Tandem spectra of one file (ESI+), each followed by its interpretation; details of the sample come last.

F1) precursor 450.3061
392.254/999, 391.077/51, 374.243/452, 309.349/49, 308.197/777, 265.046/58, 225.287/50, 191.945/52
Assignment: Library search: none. Formula: undetermined. Retention 10.9 min.

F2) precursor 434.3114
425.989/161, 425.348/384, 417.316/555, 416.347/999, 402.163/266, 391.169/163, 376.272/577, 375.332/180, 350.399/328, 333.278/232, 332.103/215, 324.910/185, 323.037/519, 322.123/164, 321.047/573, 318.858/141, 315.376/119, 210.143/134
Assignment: Best ion formula, uncertain: C22H44NO7+. This ion alone may not settle the call. Some main peaks are unassigned, so the spectrum may be mixed. Retention 11.3 min.

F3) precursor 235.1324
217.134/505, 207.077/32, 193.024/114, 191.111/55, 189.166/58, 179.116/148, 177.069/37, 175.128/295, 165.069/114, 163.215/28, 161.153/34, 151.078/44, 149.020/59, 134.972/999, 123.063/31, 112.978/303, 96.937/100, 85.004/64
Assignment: The ion is C14H19O3+. This scan alone may not settle the call. Some main peaks are unassigned, so the spectrum may be mixed. Retention 11.4 min.

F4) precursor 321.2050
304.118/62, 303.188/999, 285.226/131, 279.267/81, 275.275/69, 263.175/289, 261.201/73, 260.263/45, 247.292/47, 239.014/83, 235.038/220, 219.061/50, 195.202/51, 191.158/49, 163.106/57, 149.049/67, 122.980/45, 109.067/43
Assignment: The ion is C19H29O4+. This scan alone may not settle the call. Some main peaks are unassigned, so the spectrum may be mixed. Retention 11.5 min.

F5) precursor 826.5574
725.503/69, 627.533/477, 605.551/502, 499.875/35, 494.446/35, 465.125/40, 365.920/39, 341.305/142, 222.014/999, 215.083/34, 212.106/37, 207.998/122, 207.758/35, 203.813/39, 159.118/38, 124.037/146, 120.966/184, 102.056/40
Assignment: Best ion formula, uncertain: C43H82NNaO10P+. Retention 11.5 min.
Peaks:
- 124.037 C4H7NNaO2+
- 207.998 C3H8NNaO6P+
- 222.014 C4H10NNaO6P+
- 341.305 C21H41O3+
- 605.551 C39H73O4+
Candidates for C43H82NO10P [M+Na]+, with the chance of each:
- CCCCCCCCC=CCCCCCCCC(=O)OC(COC(=O)CCCCCCCCCCCCCCCCC)COP(=O)(O)OCCNCC(=O)O, p=0.07
- PT(18:0/18:1(9Z)), CCCCCCCCC=CCCCCCCCC(=O)OC(COC(=O)CCCCCCCCCCCCCCCCC)COP(=O)(O)OC(C)C(N)C(=O)O, p=0.06
- other, p=0.87

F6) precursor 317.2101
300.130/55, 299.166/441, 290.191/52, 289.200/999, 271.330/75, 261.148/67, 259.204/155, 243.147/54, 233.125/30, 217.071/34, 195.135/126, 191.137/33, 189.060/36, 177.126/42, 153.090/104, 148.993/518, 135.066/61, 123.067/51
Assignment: The ion is C20H29O3+. This scan alone may not settle the call. Some main peaks are unassigned, so the spectrum may be mixed. Retention 11.9 min.

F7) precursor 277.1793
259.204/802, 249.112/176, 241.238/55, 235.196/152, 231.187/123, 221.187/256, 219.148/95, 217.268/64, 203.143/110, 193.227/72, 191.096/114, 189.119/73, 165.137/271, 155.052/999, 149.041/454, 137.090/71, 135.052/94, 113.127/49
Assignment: The ion is C17H25O3+. This scan alone may not settle the call. Some main peaks are unassigned, so the spectrum may be mixed. Retention 12.0 min.

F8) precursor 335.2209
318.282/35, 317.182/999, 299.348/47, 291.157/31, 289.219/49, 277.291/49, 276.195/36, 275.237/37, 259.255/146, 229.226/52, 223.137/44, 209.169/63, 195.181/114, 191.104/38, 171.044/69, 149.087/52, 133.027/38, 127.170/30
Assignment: The ion is C20H31O4+. This scan alone may not settle the call. Some main peaks are unassigned, so the spectrum may be mixed. Retention 12.0 min.

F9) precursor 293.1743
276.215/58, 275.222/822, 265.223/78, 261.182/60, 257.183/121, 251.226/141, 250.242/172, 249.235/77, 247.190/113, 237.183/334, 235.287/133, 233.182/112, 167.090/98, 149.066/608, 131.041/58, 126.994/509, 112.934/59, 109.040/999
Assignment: The ion is C17H25O4+. This scan alone may not settle the call. Some main peaks are unassigned, so the spectrum may be mixed. Retention 12.3 min.

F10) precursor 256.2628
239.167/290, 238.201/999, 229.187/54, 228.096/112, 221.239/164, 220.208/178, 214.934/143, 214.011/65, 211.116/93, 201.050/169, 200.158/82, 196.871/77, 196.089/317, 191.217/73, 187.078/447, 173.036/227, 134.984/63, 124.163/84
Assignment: Best ion formula, uncertain: C16H34NO+. Some main peaks are unassigned, so the spectrum may be mixed. Retention 12.5 min.

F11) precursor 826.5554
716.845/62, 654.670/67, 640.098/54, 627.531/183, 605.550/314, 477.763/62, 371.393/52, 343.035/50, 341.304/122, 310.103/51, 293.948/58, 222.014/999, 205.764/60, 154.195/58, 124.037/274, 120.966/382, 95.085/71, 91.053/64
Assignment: Best ion formula, uncertain: C43H82NNaO10P+. Retention 12.6 min.
Peaks:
- 91.053 C7H7+
- 95.085 C7H11+
- 124.037 C4H7NNaO2+
- 222.014 C4H10NNaO6P+
- 310.103 C9H22NNaO7P+
- 341.304 C21H41O3+
- 627.531 C39H72NaO4+ loss of C4H10NO6P
Candidates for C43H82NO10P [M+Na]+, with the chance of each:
- CCCCCCCCC=CCCCCCCCC(=O)OC(COC(=O)CCCCCCCCCCCCCCCCC)COP(=O)(O)OCCNCC(=O)O, p=0.07
- PT(18:0/18:1(9Z)), CCCCCCCCC=CCCCCCCCC(=O)OC(COC(=O)CCCCCCCCCCCCCCCCC)COP(=O)(O)OC(C)C(N)C(=O)O, p=0.06
- other, p=0.87

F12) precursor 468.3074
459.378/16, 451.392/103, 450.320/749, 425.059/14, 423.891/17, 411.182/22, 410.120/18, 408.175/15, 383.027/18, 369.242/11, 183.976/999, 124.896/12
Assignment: Best ion formula, uncertain: C22H47NO7P+. This scan alone may not settle the call. Retention 13.0 min.

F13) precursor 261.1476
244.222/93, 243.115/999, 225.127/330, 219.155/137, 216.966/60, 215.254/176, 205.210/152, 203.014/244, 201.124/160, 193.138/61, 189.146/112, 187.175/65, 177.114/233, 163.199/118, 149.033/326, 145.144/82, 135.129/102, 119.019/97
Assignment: The ion is C16H21O3+. This scan alone may not settle the call. Some main peaks are unassigned, so the spectrum may be mixed. Retention 13.0 min.

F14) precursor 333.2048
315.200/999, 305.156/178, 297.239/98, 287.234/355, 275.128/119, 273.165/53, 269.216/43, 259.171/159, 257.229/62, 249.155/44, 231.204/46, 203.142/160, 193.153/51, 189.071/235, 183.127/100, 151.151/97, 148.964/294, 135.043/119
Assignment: Best ion formula, uncertain: C20H29O4+. Some main peaks are unassigned, so the spectrum may be mixed. Retention 13.4 min.

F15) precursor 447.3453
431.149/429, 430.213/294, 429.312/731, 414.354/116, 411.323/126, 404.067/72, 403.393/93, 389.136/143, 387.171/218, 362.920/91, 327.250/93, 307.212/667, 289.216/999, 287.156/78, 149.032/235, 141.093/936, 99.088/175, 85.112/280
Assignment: Best ion formula, uncertain: C28H47O4+. Some main peaks are unassigned, so the spectrum may be mixed. Retention 13.4 min.

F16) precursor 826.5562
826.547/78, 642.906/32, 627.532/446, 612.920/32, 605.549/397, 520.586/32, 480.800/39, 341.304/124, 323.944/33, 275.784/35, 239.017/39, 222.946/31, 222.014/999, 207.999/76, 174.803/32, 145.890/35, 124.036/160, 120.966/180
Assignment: Best ion formula, uncertain: C43H82NNaO10P+. Retention 13.7 min.
Peaks:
- 124.036 C4H7NNaO2+
- 207.999 C3H8NNaO6P+
- 222.014 C4H10NNaO6P+
- 341.304 C21H41O3+
- 826.547 C43H82NNaO10P+ (precursor)
Candidates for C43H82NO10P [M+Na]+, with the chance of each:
- CCCCCCCCC=CCCCCCCCC(=O)OC(COC(=O)CCCCCCCCCCCCCCCCC)COP(=O)(O)OCCNCC(=O)O, p=0.07
- PT(18:0/18:1(9Z)), CCCCCCCCC=CCCCCCCCC(=O)OC(COC(=O)CCCCCCCCCCCCCCCCC)COP(=O)(O)OC(C)C(N)C(=O)O, p=0.06
- other, p=0.87

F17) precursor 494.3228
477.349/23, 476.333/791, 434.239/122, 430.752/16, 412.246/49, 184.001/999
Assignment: Best ion formula, uncertain: C24H49NO7P+. Retention 14.1 min.
Peaks:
- 184.001 C3H7NO6P+
- 412.246 C18H39NO7P+ loss of C6H10

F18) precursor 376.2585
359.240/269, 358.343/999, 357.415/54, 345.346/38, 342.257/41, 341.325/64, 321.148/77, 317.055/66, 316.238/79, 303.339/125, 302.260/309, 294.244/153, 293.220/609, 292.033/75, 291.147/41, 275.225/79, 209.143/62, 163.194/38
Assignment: Best ion formula, uncertain: C21H34N3O3+. This scan alone may not settle the call. Retention 14.4 min.

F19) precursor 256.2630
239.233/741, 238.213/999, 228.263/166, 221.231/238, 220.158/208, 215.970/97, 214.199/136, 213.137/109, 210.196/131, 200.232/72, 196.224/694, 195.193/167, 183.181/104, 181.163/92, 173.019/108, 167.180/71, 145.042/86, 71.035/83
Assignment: Best ion formula, uncertain: C16H34NO+. Some main peaks are unassigned, so the spectrum may be mixed. Retention 14.5 min.

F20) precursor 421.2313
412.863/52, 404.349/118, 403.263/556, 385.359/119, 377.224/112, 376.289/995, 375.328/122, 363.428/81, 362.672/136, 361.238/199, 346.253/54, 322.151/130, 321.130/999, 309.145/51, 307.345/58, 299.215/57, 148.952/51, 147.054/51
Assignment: The ion is C18H39NaO7P+. This scan alone may not settle the call. Retention 14.7 min.

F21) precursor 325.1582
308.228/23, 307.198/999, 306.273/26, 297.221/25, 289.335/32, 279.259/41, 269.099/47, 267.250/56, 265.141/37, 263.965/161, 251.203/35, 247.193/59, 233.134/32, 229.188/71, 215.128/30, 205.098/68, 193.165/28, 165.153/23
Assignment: Best ion formula, uncertain: C24H21O+. This scan alone may not settle the call. Some main peaks are unassigned, so the spectrum may be mixed. Retention 15.0 min.

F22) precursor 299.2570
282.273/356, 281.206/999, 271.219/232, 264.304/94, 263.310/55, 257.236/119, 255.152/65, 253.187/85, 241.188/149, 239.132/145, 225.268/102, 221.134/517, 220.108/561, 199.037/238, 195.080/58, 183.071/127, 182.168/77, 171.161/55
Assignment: Best ion formula, uncertain: C18H35O3+. Some main peaks are unassigned, so the spectrum may be mixed. Retention 15.2 min.

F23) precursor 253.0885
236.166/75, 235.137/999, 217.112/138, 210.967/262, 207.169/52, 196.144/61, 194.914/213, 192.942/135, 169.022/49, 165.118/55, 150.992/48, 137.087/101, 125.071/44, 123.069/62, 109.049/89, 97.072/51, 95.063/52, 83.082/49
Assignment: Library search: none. Formula: undetermined. Losses from the precursor: HCl to 217.112. Fragments with one fitting formula: 109.049 C3H9O4+. Retention 15.2 min.

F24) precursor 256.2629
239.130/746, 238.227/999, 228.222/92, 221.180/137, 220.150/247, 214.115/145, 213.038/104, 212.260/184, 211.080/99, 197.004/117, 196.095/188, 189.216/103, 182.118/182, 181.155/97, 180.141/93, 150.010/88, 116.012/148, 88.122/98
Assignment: Best ion formula, uncertain: C16H34NO+. Some main peaks are unassigned, so the spectrum may be mixed. Retention 15.6 min.

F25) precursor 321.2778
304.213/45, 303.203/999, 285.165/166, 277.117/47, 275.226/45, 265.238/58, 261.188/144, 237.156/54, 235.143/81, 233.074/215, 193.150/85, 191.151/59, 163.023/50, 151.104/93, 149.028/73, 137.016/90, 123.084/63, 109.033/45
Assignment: The ion is C21H37O2+. This scan alone may not settle the call. Some main peaks are unassigned, so the spectrum may be mixed. Retention 15.6 min.

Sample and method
Organism or sample type: Homo sapiens
Instrument: LTQ Orbitrap Velos
Study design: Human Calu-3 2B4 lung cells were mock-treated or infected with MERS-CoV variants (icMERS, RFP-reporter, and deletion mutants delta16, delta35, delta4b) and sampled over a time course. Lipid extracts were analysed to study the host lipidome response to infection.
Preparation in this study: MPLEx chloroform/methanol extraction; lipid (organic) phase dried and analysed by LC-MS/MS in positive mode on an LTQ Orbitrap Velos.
Run details: treatment: MERS-CoV expressing RFP infection; material: Calu-3 2B4 cells; method: lipidomics, positive mode; time: 0 hours
Title: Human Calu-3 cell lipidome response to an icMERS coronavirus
